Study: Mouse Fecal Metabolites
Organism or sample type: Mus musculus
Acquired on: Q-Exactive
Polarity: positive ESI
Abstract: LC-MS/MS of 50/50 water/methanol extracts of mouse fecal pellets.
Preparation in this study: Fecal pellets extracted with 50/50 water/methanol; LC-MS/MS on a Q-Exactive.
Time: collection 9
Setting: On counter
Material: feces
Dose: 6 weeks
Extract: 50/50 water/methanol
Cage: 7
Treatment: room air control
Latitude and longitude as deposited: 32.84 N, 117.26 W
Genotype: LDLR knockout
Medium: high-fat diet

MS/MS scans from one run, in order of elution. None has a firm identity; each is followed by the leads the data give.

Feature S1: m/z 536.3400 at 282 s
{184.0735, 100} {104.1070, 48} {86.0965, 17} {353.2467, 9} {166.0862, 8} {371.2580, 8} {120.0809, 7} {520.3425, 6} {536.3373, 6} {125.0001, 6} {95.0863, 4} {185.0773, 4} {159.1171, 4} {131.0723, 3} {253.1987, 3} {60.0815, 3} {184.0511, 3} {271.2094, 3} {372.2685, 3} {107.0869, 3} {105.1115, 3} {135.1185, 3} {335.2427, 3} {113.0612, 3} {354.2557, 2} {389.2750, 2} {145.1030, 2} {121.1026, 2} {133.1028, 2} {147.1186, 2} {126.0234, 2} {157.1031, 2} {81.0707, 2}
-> Fragments with one fitting formula: 120.0809 C8H10N+, 104.1070 C5H14NO+, 86.0965 C5H12N+. Often a marker: 104.1070 (choline); isomers are possible.

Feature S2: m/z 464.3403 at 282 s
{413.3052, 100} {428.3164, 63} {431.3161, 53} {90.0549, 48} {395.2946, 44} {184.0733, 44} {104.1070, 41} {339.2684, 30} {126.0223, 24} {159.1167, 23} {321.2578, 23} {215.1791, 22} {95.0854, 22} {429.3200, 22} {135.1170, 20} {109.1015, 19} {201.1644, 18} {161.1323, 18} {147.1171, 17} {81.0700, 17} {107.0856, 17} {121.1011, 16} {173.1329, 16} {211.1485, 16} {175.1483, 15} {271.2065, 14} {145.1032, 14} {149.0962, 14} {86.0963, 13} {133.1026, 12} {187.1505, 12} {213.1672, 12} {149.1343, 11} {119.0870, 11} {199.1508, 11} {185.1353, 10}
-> Fragments with one fitting formula: 173.1329 C13H17+, 161.1323 C12H17+, 159.1167 C12H15+, 147.1171 C11H15+, 135.1170 C10H15+, 121.1011 C9H13+, 109.1015 C8H13+, 107.0856 C8H11+, 104.1070 C5H14NO+, 95.0854 C7H11+, 90.0549 C3H8NO2+, 86.0963 C5H12N+, 81.0700 C6H9+. Often a marker: 104.1070 (choline); isomers are possible.

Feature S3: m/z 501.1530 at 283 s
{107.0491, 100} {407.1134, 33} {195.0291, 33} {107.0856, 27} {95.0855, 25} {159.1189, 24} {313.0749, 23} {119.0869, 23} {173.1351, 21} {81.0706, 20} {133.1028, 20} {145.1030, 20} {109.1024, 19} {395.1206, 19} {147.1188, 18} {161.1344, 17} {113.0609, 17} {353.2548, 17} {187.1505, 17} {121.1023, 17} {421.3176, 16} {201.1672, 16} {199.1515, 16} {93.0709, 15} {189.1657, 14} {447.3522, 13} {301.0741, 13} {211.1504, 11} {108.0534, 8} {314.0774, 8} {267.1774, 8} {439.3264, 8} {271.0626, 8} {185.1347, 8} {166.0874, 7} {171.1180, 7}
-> Composition C29H25O8+; not identified further. A better scan would help confirm this.

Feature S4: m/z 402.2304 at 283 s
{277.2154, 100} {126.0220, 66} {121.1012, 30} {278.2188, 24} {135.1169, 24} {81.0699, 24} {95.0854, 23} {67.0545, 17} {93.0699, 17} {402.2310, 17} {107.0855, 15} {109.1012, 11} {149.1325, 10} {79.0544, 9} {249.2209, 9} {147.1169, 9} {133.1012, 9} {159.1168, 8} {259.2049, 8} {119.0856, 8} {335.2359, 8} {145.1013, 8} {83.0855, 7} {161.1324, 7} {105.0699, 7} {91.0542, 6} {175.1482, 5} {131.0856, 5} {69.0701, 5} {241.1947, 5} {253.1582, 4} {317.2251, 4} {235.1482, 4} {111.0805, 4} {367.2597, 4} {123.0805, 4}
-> Tentatively the lipid FA 18:3;O amide of taurine (C20H35NO5S, [M+H]+).
Annotated peaks: 67.0545 = C5H7+ | 69.0701 = C5H9+ | 79.0544 = C6H7+ | 81.0699 = C6H9+ | 83.0855 = C6H11+ | 91.0542 = C7H7+ | 93.0699 = C7H9+ | 95.0854 = C7H11+ | 105.0699 = C8H9+ | 107.0855 = C8H11+ | 109.1012 = C8H13+ | 119.0856 = C9H11+ | 121.1012 = C9H13+ | 126.0220 = C2H8NO3S+ | 131.0856 = C10H11+ | 133.1012 = C10H13+ | 135.1169 = C10H15+ | 145.1013 = C11H13+ | 147.1169 = C11H15+ | 149.1325 = C11H17+ | 159.1168 = C12H15+ | 161.1324 = C12H17+ | 175.1482 = C13H19+ | 241.1947 = C18H25+ | 249.2209 = C17H29O+ | 253.1582 = C18H21O+ | 259.2049 = C18H27O+ | 277.2154 = C18H29O2+ | 402.2310 = C20H36NO5S+ precursor

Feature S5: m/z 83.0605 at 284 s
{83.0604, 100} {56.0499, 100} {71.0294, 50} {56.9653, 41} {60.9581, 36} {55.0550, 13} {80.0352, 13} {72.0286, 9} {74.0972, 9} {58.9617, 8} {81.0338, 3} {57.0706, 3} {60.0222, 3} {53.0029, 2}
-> Composition C4H7N2+; not identified further. A better scan would help confirm this.

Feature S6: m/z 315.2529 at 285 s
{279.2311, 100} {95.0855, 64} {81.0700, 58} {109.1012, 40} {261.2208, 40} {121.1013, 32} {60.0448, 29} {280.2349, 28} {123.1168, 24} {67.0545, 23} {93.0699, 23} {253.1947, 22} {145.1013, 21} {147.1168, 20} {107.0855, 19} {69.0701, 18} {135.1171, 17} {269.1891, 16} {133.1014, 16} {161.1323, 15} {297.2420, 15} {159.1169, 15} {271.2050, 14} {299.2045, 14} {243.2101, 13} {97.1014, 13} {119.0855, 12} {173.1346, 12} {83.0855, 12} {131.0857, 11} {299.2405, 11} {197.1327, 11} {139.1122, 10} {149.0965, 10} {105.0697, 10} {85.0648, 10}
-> Ion C18H35O4+, likely [M+H]+ of C18H34O4; structure open.
Ranked candidates for C18H34O4 [M+H]+: 10% 18-hydroxy-(9,10)-epoxy-octadecanoate, O=C(O)CCCCCCCC1OC1CCCCCCCCO | 90% other
Annotated peaks: 67.0545 = C5H7+ | 69.0701 = C5H9+ | 81.0700 = C6H9+ | 83.0855 = C6H11+ | 85.0648 = C5H9O+ | 93.0699 = C7H9+ | 95.0855 = C7H11+ | 97.1014 = C7H13+ | 105.0697 = C8H9+ | 107.0855 = C8H11+ | 109.1012 = C8H13+ | 119.0855 = C9H11+ | 121.1013 = C9H13+ | 123.1168 = C9H15+ | 131.0857 = C10H11+ | 133.1014 = C10H13+ | 135.1171 = C10H15+ | 139.1122 = C9H15O+ | 145.1013 = C11H13+ | 147.1168 = C11H15+ | 149.0965 = C10H13O+ | 159.1169 = C12H15+ | 161.1323 = C12H17+ | 243.2101 = C18H27+ (H8O4 lost) | 261.2208 = C18H29O+ (3 H2O lost) | 279.2311 = C18H31O2+ (2 H2O lost) | 297.2420 = C18H33O3+ (H2O lost)

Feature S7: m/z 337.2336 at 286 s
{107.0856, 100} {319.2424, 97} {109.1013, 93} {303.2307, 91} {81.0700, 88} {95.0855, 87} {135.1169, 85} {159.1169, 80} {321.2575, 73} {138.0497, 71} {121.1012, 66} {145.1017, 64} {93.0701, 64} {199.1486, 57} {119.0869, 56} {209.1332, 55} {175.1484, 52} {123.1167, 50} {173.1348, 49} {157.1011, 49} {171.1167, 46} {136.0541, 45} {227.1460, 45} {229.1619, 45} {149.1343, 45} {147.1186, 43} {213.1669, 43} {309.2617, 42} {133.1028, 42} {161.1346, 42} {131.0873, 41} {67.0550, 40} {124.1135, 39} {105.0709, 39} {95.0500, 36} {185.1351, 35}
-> Ion C18H34NaO4+, likely [M+Na]+ of C18H34O4; structure open. This ion alone may not settle the call.
Annotated peaks: 67.0550 = C5H7+ | 81.0700 = C6H9+ | 93.0701 = C7H9+ | 95.0500 = C6H7O+ | 95.0855 = C7H11+ | 105.0709 = C8H9+ | 107.0856 = C8H11+ | 109.1013 = C8H13+ | 121.1012 = C9H13+ | 123.1167 = C9H15+ | 135.1169 = C10H15+ | 145.1017 = C11H13+ | 157.1011 = C12H13+ | 159.1169 = C12H15+ | 171.1167 = C13H15+ | 175.1484 = C13H19+ | 199.1486 = C15H19+

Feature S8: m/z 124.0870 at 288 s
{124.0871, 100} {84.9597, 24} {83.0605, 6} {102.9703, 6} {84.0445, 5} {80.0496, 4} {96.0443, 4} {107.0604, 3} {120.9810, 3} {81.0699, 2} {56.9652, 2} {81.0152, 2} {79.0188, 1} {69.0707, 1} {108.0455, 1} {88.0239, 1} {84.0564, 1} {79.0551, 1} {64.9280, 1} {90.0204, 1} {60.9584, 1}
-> Ion formula probably C6H10N3+. This ion alone may not settle the call.

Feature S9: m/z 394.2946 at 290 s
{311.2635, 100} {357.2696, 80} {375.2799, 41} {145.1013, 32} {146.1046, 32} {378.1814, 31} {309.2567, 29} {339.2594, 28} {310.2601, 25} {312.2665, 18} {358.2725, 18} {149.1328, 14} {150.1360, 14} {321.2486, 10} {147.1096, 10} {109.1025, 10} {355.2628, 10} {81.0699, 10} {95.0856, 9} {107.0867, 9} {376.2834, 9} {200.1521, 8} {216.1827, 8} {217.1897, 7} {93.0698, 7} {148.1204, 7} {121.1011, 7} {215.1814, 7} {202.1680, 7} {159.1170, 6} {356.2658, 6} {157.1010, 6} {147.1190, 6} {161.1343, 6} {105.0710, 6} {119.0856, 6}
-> Composition C23H40NO4+; not identified further. A better scan would help confirm this.

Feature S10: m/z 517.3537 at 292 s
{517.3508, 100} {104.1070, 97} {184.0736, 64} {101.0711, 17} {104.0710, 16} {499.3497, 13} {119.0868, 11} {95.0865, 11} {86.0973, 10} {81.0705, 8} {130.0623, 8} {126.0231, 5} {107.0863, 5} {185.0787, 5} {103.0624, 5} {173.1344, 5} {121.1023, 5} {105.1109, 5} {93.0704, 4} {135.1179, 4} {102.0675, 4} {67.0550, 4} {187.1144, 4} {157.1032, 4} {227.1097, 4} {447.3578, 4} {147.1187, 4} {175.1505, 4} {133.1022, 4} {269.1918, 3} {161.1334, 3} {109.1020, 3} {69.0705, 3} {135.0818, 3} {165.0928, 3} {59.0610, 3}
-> Fragments with one fitting formula: 107.0863 C8H11+, 104.1070 C5H14NO+, 104.0710 C4H10NO2+, 101.0711 C4H9N2O+, 95.0865 C7H11+, 86.0973 C5H12N+, 81.0705 C6H9+. Often a marker: 104.1070 (choline); isomers are possible.

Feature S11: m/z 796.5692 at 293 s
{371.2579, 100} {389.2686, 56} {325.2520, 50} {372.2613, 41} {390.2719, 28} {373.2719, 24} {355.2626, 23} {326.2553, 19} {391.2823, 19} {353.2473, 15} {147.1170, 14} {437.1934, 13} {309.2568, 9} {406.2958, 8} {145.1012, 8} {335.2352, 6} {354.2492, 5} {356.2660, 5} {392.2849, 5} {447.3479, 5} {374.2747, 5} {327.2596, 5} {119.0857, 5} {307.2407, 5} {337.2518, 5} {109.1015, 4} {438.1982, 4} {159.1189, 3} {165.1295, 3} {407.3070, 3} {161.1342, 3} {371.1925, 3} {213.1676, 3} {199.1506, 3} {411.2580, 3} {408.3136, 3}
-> Ion formula probably C48H78NO8+.
Ranked candidates for C48H74O8 [M+NH4]+: 13% CC(CCC(=O)O)C1CCC2C3CCC4CC(OC(=O)CCC(C)C5CCC6C7C(O)CC8CC(O)CCC8(C)C7CC(=O)C56C)CCC4(C)C3CC(=O)C12C (in silico) | 87% other
Annotated peaks: 109.1015 = C8H13+ | 119.0857 = C9H11+ | 145.1012 = C11H13+ | 147.1170 = C11H15+ | 307.2407 = C23H31+ | 309.2568 = C23H33+ | 325.2520 = C23H33O+ | 335.2352 = C24H31O+ | 337.2518 = C24H33O+ | 353.2473 = C24H33O2+ | 355.2626 = C24H35O2+ | 371.2579 = C24H35O3+ | 373.2719 = C24H37O3+ | 389.2686 = C24H37O4+ | 391.2823 = C24H39O4+ | 406.2958 = C24H40NO4+ | 437.1934 = C26H29O6+ | 447.3479 = C28H47O4+

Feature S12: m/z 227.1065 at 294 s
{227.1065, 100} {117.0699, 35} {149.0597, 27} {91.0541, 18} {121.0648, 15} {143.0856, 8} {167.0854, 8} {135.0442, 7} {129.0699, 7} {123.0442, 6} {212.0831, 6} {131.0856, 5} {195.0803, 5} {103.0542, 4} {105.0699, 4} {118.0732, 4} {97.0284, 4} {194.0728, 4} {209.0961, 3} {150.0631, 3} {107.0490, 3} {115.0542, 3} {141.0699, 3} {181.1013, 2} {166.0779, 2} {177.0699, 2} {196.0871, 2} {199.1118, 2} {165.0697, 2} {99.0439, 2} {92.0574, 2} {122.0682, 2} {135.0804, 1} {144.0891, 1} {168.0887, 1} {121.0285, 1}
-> [M+H]+ of C15H14O2; best candidate, uncertain: Pinosylvin methyl ether, COc1cc(O)cc(C=Cc2ccccc2)c1. Likely class: Stilbenes.
Ranked candidates for C15H14O2 [M+H]+: 65% Pinosylvin methyl ether, COc1cc(O)cc(C=Cc2ccccc2)c1 | 4% C=C1C(OC)=CC(=O)C1C=Cc1ccccc1 | 3% 5-methoxy-2-[(E)-2-phenylethenyl]phenol, COc1ccc(C=Cc2ccccc2)c(O)c1 | 28% other
Annotated peaks: 91.0541 = C7H7+ | 97.0284 = C5H5O2+ | 99.0439 = C5H7O2+ | 103.0542 = C8H7+ | 105.0699 = C8H9+ | 107.0490 = C7H7O+ | 115.0542 = C9H7+ | 117.0699 = C9H9+ | 121.0648 = C8H9O+ | 123.0442 = C7H7O2+ | 129.0699 = C10H9+ (C5H6O2 lost) | 131.0856 = C10H11+ (C5H4O2 lost) | 135.0442 = C8H7O2+ (C7H8 lost) | 141.0699 = C11H9+ (C4H6O2 lost) | 143.0856 = C11H11+ (C4H4O2 lost) | 149.0597 = C9H9O2+ (C6H6 lost) | 165.0697 = C13H9+ (C2H6O2 lost) | 167.0854 = C13H11+ (C2H4O2 lost) | 177.0699 = C14H9+ (CH6O2 lost) | 181.1013 = C14H13+ (CH2O2 lost) | 194.0728 = C14H10O+• | 195.0803 = C14H11O+ (CH4O lost) | 199.1118 = C14H15O+ (CO lost) | 209.0961 = C15H13O+ (H2O lost) | 212.0831 = C14H12O2+• | 227.1065 = C15H15O2+ precursor

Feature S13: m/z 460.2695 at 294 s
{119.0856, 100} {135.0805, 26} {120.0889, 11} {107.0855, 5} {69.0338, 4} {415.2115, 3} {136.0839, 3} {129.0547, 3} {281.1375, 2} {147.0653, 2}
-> Fragments with one fitting formula: 119.0856 C9H11+. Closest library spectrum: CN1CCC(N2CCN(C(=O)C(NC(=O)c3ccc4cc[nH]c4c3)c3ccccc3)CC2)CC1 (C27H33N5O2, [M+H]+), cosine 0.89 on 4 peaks; too weak to name it.

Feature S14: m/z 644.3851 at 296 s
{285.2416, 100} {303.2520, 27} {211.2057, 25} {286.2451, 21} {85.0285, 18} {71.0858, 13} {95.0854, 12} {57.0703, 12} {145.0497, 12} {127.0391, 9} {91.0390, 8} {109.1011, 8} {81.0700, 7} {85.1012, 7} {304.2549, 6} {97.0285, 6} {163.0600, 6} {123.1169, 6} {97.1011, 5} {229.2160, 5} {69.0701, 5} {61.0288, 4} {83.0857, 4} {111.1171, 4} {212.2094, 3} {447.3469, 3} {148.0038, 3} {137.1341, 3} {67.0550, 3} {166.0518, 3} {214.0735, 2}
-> Ion formula probably C29H58NO14+.
Annotated peaks: 57.0703 = C4H9+ | 61.0288 = C2H5O2+ | 69.0701 = C5H9+ | 71.0858 = C5H11+ | 81.0700 = C6H9+ | 85.0285 = C4H5O2+ | 85.1012 = C6H13+ | 91.0390 = C3H7O3+ | 95.0854 = C7H11+ | 97.0285 = C5H5O2+ | 97.1011 = C7H13+ | 109.1011 = C8H13+ | 123.1169 = C9H15+ | 127.0391 = C6H7O3+ | 145.0497 = C6H9O4+ | 163.0600 = C6H11O5+ | 211.2057 = C14H27O+ | 229.2160 = C14H29O2+ | 285.2416 = C17H33O3+ | 303.2520 = C17H35O4+

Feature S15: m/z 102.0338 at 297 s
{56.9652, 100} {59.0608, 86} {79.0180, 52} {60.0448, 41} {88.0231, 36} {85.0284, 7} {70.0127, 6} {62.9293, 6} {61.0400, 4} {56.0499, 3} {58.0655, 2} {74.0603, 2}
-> No confident match or formula.

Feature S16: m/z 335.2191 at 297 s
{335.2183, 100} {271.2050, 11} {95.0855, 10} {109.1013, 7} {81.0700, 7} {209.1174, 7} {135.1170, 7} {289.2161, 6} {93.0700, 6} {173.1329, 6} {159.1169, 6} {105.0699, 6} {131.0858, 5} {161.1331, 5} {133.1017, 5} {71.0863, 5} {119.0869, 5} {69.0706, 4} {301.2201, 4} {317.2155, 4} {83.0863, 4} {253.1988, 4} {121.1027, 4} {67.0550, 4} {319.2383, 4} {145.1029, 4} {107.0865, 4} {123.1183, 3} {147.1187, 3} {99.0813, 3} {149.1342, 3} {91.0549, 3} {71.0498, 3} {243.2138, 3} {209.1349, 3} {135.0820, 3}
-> Fragments with one fitting formula: 135.1170 C10H15+, 133.1017 C10H13+, 131.0858 C10H11+, 109.1013 C8H13+, 107.0865 C8H11+, 105.0699 C8H9+, 99.0813 C6H11O+, 95.0855 C7H11+, 93.0700 C7H9+, 91.0549 C7H7+, 83.0863 C6H11+, 81.0700 C6H9+, 71.0863 C5H11+, 71.0498 C4H7O+, 69.0706 C5H9+, 67.0550 C5H7+. Often a marker: 91.0549 (benzyl or tropylium); isomers are possible. Ranked ion formulas (unconfirmed): C18H32NaO4+ (82% of fragment height). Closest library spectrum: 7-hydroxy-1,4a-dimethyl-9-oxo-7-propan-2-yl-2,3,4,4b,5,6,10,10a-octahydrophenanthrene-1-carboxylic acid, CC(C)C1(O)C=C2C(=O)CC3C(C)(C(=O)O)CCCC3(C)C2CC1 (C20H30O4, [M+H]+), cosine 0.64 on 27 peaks; too weak to name it. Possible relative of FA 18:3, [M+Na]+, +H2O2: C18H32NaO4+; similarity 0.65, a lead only.
